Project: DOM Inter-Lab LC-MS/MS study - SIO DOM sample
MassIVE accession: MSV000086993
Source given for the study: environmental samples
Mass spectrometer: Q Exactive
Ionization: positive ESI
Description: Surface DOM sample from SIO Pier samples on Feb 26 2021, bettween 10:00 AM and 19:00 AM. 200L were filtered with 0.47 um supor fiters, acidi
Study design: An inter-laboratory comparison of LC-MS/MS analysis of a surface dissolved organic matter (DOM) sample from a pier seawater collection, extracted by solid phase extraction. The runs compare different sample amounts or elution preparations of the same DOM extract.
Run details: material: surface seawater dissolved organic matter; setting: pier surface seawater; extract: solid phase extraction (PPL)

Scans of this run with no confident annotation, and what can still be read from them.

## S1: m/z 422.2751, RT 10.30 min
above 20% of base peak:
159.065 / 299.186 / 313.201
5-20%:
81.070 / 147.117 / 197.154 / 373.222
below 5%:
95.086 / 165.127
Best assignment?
Ranked ion formulas (unconfirmed): C20H40NO8+ 0.68. The first would be C20H36O8 as [M+NH4]+. Assuming C20H40NO8+: assigned ions: 373.222 C19H33O7+, 313.201 C17H29O5+, 197.154 C12H21O2+, 165.127 C11H17O+, 159.065 C7H11O4+, 147.117 C11H15+, 95.086 C7H11+, 81.070 C6H9+.

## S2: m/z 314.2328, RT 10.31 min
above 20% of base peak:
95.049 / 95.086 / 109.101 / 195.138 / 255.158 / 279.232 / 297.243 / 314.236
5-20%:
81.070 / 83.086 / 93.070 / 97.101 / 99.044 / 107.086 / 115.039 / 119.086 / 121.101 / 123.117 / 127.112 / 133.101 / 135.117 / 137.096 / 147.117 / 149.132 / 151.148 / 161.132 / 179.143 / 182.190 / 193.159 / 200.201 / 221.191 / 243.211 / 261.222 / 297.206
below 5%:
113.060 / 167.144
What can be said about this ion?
Ion C17H32NO4+, likely [M+NH4]+ of C17H28O4; structure open. (p = 0.84).
Fragment ions: m/z 314.236 C17H32NO4+ precursor; m/z 297.206 C17H29O4+ (loss of NH3); m/z 221.191 C15H25O+ (loss of C2H7NO3); m/z 200.201 C12H26NO+; m/z 195.138 C12H19O2+; m/z 193.159 C13H21O+; m/z 182.190 C12H24N+; m/z 179.143 C12H19O+; m/z 151.148 C11H19+; m/z 149.132 C11H17+; m/z 147.117 C11H15+; m/z 137.096 C9H13O+; m/z 135.117 C10H15+; m/z 133.101 C10H13+; m/z 127.112 C8H15O+; m/z 123.117 C9H15+; m/z 121.101 C9H13+; m/z 119.086 C9H11+; m/z 115.039 C5H7O3+; m/z 113.060 C6H9O2+; m/z 109.101 C8H13+; m/z 107.086 C8H11+; m/z 99.044 C5H7O2+; m/z 97.101 C7H13+; m/z 95.086 C7H11+; m/z 95.049 C6H7O+; m/z 93.070 C7H9+; m/z 83.086 C6H11+; m/z 81.070 C6H9+

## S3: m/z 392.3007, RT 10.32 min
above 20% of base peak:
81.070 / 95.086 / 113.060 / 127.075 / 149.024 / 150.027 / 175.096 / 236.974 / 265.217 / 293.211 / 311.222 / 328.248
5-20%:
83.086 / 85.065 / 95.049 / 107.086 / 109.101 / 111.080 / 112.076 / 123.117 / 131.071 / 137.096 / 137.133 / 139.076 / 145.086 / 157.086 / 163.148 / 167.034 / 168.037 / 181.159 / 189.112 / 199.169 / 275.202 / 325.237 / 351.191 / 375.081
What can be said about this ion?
Tentative composition C20H42NO6+. (p = 0.79).
Fragment ions: m/z 328.248 C18H34NO4+ (loss of C2H8O2); m/z 325.237 C19H33O4+ (loss of CH9NO2); m/z 311.222 C18H31O4+ (loss of C2H11NO2); m/z 293.211 C18H29O3+ (loss of C2H13NO3); m/z 275.202 C18H27O2+; m/z 265.217 C17H29O2+; m/z 199.169 C12H23O2+; m/z 189.112 C9H17O4+; m/z 181.159 C12H21O+; m/z 175.096 C8H15O4+; m/z 163.148 C12H19+; m/z 157.086 C8H13O3+; m/z 145.086 C7H13O3+; m/z 139.076 C8H11O2+; m/z 137.133 C10H17+; m/z 137.096 C9H13O+; m/z 131.071 C6H11O3+; m/z 127.075 C7H11O2+; m/z 123.117 C9H15+; m/z 113.060 C6H9O2+; m/z 111.080 C7H11O+; m/z 109.101 C8H13+; m/z 107.086 C8H11+; m/z 95.086 C7H11+; m/z 95.049 C6H7O+; m/z 85.065 C5H9O+; m/z 83.086 C6H11+; m/z 81.070 C6H9+

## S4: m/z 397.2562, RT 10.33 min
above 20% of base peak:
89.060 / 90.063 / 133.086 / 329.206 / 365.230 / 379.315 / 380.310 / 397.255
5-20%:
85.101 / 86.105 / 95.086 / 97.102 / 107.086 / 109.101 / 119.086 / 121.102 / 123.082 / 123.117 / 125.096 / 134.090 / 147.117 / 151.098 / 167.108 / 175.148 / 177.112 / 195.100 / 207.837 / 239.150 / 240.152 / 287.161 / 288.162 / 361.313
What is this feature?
Ion C20H38NaO6+, likely [M+Na]+ of C20H38O6; structure open. A better scan would help confirm this. (p = 0.89).
Fragment ions: m/z 397.255 C20H38NaO6+ precursor; m/z 365.230 C19H34NaO5+ (loss of CH4O); m/z 239.150 C10H23O6+; m/z 177.112 C8H17O4+; m/z 175.148 C13H19+; m/z 167.108 C10H15O2+; m/z 151.098 C6H15O4+; m/z 147.117 C11H15+; m/z 133.086 C6H13O3+; m/z 125.096 C8H13O+; m/z 123.117 C9H15+; m/z 121.102 C9H13+; m/z 119.086 C9H11+; m/z 109.101 C8H13+; m/z 107.086 C8H11+; m/z 97.102 C7H13+; m/z 95.086 C7H11+; m/z 89.060 C4H9O2+; m/z 85.101 C6H13+

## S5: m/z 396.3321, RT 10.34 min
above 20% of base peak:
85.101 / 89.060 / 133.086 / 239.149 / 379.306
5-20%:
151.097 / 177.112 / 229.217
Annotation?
[M+NH4]+ of C20H42O6; a weak lead is 2-[2-[2-[2-(2-decoxyethoxy)ethoxy]ethoxy]ethoxy]ethanol, CCCCCCCCCCOCCOCCOCCOCCOCCO or something close to it. Class: Organooxygen compounds. (p = 0.51).
Possible structures for C20H42O6 [M+NH4]+ (probability): 2-[2-[2-[2-(2-decoxyethoxy)ethoxy]ethoxy]ethoxy]ethanol, CCCCCCCCCCOCCOCCOCCOCCOCCO (0.51); CCCCC(C)CCCCOCCOCCOCCOCCOCCO (0.06); CCCCCCC(C)CCOCCOCCOCCOCCOCCO (0.05); CC(C)CCCCCCCOCCOCCOCCOCCOCCO (0.04); CCCCCC(C)CCCOCCOCCOCCOCCOCCO (0.04); none of these (0.30)
Fragment ions: m/z 379.306 C20H43O6+ (loss of NH3); m/z 239.149 C10H23O6+; m/z 177.112 C8H17O4+; m/z 151.097 C6H15O4+; m/z 133.086 C6H13O3+; m/z 89.060 C4H9O2+; m/z 85.101 C6H13+

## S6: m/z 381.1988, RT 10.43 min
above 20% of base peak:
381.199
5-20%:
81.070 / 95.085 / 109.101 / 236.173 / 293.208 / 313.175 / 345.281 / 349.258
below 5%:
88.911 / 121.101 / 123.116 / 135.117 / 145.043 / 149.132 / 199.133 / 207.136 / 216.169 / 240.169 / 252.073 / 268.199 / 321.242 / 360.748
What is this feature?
By mass alone: 135.117 C10H15+, 121.101 C9H13+, 109.101 C8H13+, 95.085 C7H11+, 81.070 C6H9+.

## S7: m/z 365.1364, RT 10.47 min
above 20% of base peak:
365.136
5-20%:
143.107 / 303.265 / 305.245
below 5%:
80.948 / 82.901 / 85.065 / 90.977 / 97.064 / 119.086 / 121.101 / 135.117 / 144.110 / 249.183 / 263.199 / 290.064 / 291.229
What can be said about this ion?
Ion formula C20H22NaO5+; adduct and structure open. Another ion of the same compound would help confirm this.

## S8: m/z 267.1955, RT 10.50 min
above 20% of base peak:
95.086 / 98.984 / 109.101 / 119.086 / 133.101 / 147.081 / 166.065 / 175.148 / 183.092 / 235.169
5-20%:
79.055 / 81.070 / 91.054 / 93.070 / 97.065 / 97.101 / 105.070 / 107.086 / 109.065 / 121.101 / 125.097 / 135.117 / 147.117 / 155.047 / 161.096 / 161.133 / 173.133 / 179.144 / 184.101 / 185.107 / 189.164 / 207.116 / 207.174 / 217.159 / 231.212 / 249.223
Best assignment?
Precursor loses CH4O to 235.169, C2H4O2 to 207.174. By mass alone: 161.133 C12H17+, 147.117 C11H15+, 135.117 C10H15+, 133.101 C10H13+, 125.097 C8H13O+, 121.101 C9H13+, 119.086 C9H11+, 109.101 C8H13+, 109.065 C7H9O+, 107.086 C8H11+, 105.070 C8H9+, 97.101 C7H13+, 97.065 C6H9O+, 95.086 C7H11+, 93.070 C7H9+, 91.054 C7H7+, 81.070 C6H9+, 79.055 C6H7+.

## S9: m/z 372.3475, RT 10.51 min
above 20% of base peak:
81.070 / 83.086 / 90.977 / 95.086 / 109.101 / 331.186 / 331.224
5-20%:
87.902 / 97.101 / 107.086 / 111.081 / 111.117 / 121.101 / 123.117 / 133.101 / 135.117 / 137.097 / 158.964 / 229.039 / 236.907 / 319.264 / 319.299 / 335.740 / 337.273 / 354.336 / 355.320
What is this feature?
Ion formula C22H46NO3+; adduct and structure open.

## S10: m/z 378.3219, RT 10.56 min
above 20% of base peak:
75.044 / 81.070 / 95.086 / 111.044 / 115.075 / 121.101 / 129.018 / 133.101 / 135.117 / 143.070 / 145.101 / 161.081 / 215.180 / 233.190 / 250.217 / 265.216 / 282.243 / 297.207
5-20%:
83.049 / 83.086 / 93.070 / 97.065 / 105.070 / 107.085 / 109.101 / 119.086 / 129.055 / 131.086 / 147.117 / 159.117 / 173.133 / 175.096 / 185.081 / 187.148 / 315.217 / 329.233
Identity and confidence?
By mass alone: 173.133 C13H17+, 161.081 C7H13O4+, 159.117 C12H15+, 147.117 C11H15+, 145.101 C11H13+, 143.070 C7H11O3+, 135.117 C10H15+, 133.101 C10H13+, 131.086 C10H11+, 129.055 C6H9O3+, 129.018 C5H5O4+, 121.101 C9H13+, 119.086 C9H11+, 115.075 C6H11O2+, 111.044 C6H7O2+, 109.101 C8H13+, 107.085 C8H11+, 105.070 C8H9+, 97.065 C6H9O+, 95.086 C7H11+, 93.070 C7H9+, 83.086 C6H11+, 83.049 C5H7O+, 81.070 C6H9+, 75.044 C3H7O2+. Ranked ion formulas (unconfirmed): C20H44NO5+ 0.28.

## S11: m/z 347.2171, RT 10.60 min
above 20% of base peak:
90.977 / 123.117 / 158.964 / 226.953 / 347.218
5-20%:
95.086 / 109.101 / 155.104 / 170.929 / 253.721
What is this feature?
By mass alone: 123.117 C9H15+, 109.101 C8H13+, 95.086 C7H11+.

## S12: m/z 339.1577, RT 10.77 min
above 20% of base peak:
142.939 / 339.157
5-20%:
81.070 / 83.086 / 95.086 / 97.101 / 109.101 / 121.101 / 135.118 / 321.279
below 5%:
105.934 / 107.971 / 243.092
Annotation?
By mass alone: 121.101 C9H13+, 109.101 C8H13+, 97.101 C7H13+, 95.086 C7H11+, 83.086 C6H11+, 81.070 C6H9+.

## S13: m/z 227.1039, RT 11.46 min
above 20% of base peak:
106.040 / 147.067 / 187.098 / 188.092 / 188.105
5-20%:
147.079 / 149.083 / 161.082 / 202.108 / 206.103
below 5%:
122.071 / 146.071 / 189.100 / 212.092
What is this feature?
By mass alone: 149.083 C7H9N4+, 147.067 C7H7N4+, 106.040 C5H4N3+.

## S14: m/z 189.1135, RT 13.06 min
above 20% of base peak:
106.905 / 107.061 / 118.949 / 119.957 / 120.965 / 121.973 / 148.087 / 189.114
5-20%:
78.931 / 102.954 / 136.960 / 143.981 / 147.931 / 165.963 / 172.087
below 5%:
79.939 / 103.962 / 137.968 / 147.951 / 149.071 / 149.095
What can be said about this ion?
Ion formula C10H13N4+; adduct and structure open. A better scan would help confirm this. Some main peaks are unassigned, so the spectrum may be mixed.

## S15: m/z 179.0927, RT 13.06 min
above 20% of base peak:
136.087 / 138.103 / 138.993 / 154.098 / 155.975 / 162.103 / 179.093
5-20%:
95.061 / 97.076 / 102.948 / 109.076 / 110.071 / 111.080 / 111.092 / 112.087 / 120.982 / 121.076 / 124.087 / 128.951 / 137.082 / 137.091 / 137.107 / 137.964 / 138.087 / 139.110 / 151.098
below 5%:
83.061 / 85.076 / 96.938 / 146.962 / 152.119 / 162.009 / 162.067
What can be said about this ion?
Ion C8H11N4O+, likely [M+H]+ of C8H10N4O; structure open. A better scan would help confirm this. (p = 0.79).
Fragment ions: m/z 179.093 C8H11N4O+ precursor; m/z 162.067 C8H8N3O+ (loss of NH3); m/z 151.098 C7H11N4+ (loss of CO); m/z 137.082 C6H9N4+ (loss of C2H2O); m/z 136.087 C7H10N3+ (loss of HNCO); m/z 124.087 C6H10N3+ (loss of C2HNO); m/z 121.076 C7H9N2+ (loss of CH2N2O); m/z 112.087 C5H10N3+ (loss of C3HNO); m/z 111.092 C6H11N2+ (loss of C2N2O); m/z 110.071 C5H8N3+ (loss of C3H3NO); m/z 109.076 C6H9N2+ (loss of C2H2N2O); m/z 97.076 C5H9N2+ (loss of C3H2N2O); m/z 95.061 C5H7N2+ (loss of C3H4N2O); m/z 85.076 C4H9N2+ (loss of C4H2N2O); m/z 83.061 C4H7N2+ (loss of C4H4N2O)

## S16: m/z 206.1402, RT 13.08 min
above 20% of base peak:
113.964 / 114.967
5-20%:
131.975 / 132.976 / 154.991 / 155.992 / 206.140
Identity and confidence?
Tentative composition C10H16N5+. Another ion of the same compound would help confirm this. Some main peaks are unassigned, so the spectrum may be mixed.

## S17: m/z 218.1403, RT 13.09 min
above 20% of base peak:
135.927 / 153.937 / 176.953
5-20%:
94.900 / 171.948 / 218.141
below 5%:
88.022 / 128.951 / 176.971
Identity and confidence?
Tentative composition C11H16N5+. Another ion of the same compound would help confirm this. Some main peaks are unassigned, so the spectrum may be mixed.
